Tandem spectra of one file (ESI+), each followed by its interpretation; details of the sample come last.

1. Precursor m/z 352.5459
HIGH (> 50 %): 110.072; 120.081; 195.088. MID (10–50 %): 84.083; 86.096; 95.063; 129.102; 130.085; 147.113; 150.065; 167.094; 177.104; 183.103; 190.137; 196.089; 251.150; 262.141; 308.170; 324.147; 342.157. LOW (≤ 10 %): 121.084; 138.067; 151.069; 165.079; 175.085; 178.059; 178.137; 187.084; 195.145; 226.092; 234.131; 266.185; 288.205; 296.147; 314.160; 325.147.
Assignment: Small ions: 147.113 C6H15N2O2+, 129.102 C6H13N2O+, 120.081 C8H10N+, 86.096 C5H12N+. Possible markers: 120.081 (phenylalanine immonium), 86.096 (leucine or isoleucine immonium). Observed at 3.3 min.

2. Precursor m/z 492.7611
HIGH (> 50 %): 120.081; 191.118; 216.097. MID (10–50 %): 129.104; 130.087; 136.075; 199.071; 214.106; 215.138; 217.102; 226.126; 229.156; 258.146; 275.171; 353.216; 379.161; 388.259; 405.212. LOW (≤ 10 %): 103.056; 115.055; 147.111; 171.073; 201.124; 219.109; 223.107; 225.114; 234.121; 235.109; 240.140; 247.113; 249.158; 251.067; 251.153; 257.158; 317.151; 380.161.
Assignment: Small ions: 130.087 C6H12NO2+, 120.081 C8H10N+. Possible markers: 120.081 (phenylalanine immonium). Observed at 3.0 min.

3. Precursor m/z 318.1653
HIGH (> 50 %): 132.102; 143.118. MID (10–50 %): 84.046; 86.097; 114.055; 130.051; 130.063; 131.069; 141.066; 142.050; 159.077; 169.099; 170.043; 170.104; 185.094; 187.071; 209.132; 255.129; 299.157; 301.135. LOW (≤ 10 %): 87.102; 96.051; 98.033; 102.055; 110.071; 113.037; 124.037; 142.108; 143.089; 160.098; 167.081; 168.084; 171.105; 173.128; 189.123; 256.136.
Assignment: Likely formula C13H23N3O6 ([M+H]+, ion C13H24N3O6+). (p = 0.81). Observed at 0.8 min.
Annotated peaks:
  189.123: C8H17N2O3+
  185.094: C11H11N3+•
  173.128: C8H17N2O2+
  167.081: C8H11N2O2+
  160.098: C7H14NO3+
  159.077: C6H11N2O3+
  143.118: C7H15N2O+
  142.050: C6H8NO3+
  141.066: C6H9N2O2+
  132.102: C6H14NO2+
  114.055: C5H8NO2+
  110.071: C5H8N3+
  102.055: C4H8NO2+
  86.097: C5H12N+
Candidates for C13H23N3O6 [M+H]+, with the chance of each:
  CC(C)CC(NC(=O)CNC(=O)CCC(N)C(=O)O)C(=O)O (in silico): 0.11
  Glu-Gly-Leu, CC(C)CC(NC(=O)CNC(=O)C(N)CCC(=O)O)C(=O)O: 0.10
  Glu-Gly-Ile, CCC(C)C(NC(=O)CNC(=O)C(N)CCC(=O)O)C(=O)O: 0.05
  something else: 0.74

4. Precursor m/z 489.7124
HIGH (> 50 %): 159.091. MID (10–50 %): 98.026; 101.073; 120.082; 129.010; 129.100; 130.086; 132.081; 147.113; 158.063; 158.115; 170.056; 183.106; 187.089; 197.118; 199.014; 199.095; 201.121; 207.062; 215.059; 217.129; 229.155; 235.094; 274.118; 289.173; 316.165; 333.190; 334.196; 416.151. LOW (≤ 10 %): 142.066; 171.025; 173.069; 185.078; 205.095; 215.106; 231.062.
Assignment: Small ions: 170.056 C6H8N3O3+, 159.091 C10H11N2+, 147.113 C6H15N2O2+, 132.081 C9H10N+. Possible markers: 159.091 (tryptophan immonium). Observed at 3.5 min.

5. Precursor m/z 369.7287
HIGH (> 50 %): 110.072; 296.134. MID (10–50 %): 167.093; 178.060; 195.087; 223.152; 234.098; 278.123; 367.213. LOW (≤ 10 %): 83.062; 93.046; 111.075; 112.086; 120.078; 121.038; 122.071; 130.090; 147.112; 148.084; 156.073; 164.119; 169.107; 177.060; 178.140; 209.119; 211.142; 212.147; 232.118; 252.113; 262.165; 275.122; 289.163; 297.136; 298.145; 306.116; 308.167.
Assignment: Small ions: 167.093 C7H11N4O+, 122.071 C6H8N3+. Observed at 3.1 min.

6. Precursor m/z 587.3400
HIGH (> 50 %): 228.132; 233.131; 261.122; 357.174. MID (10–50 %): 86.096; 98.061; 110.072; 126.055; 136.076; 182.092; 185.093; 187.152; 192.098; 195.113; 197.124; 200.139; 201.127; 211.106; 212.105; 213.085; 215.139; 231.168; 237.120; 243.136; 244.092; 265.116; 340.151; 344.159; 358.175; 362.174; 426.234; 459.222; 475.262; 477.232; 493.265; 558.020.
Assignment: Likely formula C26H46N6O9 ([M+H]+, ion C26H47N6O9+). This scan alone may not settle the call. (p = 0.92). Observed at 3.1 min.
Annotated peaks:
  493.265: C24H37N4O7+ (C2H10N2O2 lost)
  477.232: C18H33N6O9+
  459.222: C18H31N6O8+
  426.234: C19H32N5O6+
  362.174: C20H26O6+•
  357.174: C10H25N6O8+
  344.159: C15H24N2O7+•
  340.151: C15H22N3O6+
  244.092: C7H12N6O4+•
  243.136: C12H15N6+
  237.120: C7H17N4O5+
  228.132: C8H16N6O2+•
  215.139: C10H19N2O3+
  212.105: C11H16O4+•
  201.127: C14H17O+
  200.139: C9H18N3O2+
  197.124: C5H17N4O4+
  195.113: C10H15N2O2+
  192.098: C6H14N3O4+
  185.093: C8H13N2O3+
  182.092: C8H12N3O2+
  136.076: C8H10NO+
  126.055: C6H8NO2+
  110.072: C5H8N3+
  98.061: C5H8NO+
  86.096: C5H12N+

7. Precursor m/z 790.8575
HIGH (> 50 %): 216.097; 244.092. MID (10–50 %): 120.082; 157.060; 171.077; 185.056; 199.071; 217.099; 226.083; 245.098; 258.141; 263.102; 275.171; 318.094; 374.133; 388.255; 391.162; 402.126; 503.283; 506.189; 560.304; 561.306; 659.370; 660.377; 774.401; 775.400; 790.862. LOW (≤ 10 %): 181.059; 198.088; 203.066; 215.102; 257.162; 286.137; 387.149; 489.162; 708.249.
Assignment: Small ions: 171.077 C7H11N2O3+, 120.082 C8H10N+. Observed at 3.2 min.

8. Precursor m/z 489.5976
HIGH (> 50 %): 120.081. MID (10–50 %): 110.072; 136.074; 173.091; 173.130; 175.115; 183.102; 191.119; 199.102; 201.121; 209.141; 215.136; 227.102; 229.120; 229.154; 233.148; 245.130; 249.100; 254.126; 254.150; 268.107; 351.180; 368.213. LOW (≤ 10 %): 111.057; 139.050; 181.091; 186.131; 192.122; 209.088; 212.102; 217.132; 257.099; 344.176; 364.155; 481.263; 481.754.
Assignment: Small ions: 139.050 C6H7N2O2+, 120.081 C8H10N+. Possible markers: 120.081 (phenylalanine immonium). Observed at 3.2 min.

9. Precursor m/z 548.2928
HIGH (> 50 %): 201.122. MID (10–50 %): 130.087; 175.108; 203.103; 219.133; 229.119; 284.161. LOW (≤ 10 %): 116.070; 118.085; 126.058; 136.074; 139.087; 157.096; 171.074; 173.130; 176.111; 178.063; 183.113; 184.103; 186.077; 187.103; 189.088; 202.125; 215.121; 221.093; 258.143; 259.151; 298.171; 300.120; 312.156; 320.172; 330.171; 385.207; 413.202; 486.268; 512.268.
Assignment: Tentative composition C23H42N5O10+. (p = 0.52). Observed at 2.7 min.
Annotated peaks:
  413.202: C18H29N4O7+
  320.172: C14H26NO7+
  312.156: C14H22N3O5+
  284.161: C13H22N3O4+
  229.119: C10H17N2O4+
  221.093: C11H13N2O3+
  203.103: C8H15N2O4+
  175.108: C7H15N2O3+
  139.087: C7H11N2O+
  130.087: C6H12NO2+
  116.070: C5H10NO2+

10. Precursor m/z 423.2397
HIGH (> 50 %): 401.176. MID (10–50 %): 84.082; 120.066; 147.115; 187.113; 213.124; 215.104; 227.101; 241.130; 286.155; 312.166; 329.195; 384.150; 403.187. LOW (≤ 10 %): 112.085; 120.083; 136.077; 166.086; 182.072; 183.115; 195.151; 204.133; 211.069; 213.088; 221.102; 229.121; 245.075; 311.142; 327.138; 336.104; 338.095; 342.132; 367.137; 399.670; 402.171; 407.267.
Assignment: Small ions: 120.066 C4H10NO3+, 84.082 C5H10N+. Observed at 3.0 min.

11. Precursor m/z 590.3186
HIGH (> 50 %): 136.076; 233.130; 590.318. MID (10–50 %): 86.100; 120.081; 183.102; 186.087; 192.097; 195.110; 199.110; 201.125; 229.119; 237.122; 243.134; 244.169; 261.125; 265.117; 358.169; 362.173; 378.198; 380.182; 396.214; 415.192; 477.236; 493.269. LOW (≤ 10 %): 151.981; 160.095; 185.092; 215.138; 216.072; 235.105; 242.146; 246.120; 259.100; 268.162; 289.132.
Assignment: Tentative composition C29H44N5O8+. (p = 0.60). Observed at 3.2 min.
Annotated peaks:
  590.318: precursor
  477.236: C23H33N4O7+
  396.214: C19H30N3O6+
  380.182: C18H26N3O6+
  378.198: C14H28N5O7+
  268.162: C8H22N5O5+
  261.125: C14H17N2O3+
  259.100: C18H13NO+•
  246.120: C8H16N5O4+
  244.169: C16H22NO+
  243.134: C11H19N2O4+
  242.146: C6H20N5O5+
  229.119: C10H17N2O4+
  201.125: C9H17N2O3+
  199.110: C12H13N3+•
  195.110: C5H15N4O4+
  186.087: C7H12N3O3+
  185.092: C8H13N2O3+
  136.076: C8H10NO+
  120.081: C8H10N+

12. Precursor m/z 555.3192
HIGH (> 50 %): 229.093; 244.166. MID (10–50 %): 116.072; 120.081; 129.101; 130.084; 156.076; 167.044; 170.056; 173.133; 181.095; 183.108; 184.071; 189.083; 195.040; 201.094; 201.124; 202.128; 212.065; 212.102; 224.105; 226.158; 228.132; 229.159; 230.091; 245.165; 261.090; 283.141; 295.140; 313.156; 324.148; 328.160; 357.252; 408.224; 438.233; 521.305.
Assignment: Small ions: 173.133 C13H17+, 170.056 C6H8N3O3+, 120.081 C8H10N+. Possible markers: 120.081 (phenylalanine immonium). Observed at 3.1 min.

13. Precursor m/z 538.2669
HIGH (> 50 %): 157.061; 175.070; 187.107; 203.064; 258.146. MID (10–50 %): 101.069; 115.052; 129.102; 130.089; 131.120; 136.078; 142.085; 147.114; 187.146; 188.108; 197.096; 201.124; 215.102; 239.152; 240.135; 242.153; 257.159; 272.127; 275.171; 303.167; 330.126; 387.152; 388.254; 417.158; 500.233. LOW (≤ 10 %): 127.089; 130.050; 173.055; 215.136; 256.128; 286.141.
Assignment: Small ions: 173.055 C6H9N2O4+, 157.061 C6H9N2O3+, 130.050 C5H8NO3+. Observed at 2.8 min.

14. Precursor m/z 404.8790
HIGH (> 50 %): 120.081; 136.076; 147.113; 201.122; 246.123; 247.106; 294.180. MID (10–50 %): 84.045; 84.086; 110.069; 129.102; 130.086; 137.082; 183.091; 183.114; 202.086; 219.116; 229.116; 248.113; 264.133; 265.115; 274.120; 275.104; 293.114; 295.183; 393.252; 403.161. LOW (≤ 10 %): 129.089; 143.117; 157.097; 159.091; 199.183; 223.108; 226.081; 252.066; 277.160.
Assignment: Small ions: 157.097 C7H13N2O2+, 147.113 C6H15N2O2+, 136.076 C8H10NO+, 130.086 C6H12NO2+, 129.102 C6H13N2O+, 120.081 C8H10N+, 84.045 C4H6NO+. Possible markers: 136.076 (tyrosine immonium), 120.081 (phenylalanine immonium). Observed at 2.9 min.

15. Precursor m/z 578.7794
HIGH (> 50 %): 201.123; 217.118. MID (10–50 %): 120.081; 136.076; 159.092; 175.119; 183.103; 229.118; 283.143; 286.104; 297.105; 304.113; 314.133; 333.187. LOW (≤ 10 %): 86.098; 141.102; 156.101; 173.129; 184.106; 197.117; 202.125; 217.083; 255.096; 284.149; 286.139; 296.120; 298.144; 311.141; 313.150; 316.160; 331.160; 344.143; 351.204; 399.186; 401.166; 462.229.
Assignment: Small ions: 159.092 C10H11N2+, 141.102 C7H13N2O+, 136.076 C8H10NO+, 120.081 C8H10N+. Possible markers: 159.092 (tryptophan immonium), 136.076 (tyrosine immonium), 120.081 (phenylalanine immonium). Observed at 3.4 min.

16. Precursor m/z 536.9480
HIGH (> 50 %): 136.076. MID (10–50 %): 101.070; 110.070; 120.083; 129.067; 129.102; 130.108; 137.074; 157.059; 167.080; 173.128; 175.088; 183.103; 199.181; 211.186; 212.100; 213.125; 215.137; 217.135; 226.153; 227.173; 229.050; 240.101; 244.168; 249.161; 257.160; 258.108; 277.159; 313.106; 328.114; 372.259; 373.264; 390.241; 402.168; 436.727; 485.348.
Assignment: Small ions: 101.070 C4H9N2O+. Observed at 3.2 min.

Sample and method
Sample origin: Mus musculus
Mass spectrometer: impact
Extract: methanol-water (1:1)
Method: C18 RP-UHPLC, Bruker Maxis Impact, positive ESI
Material: caecum tissue
Health: healthy
Dataset: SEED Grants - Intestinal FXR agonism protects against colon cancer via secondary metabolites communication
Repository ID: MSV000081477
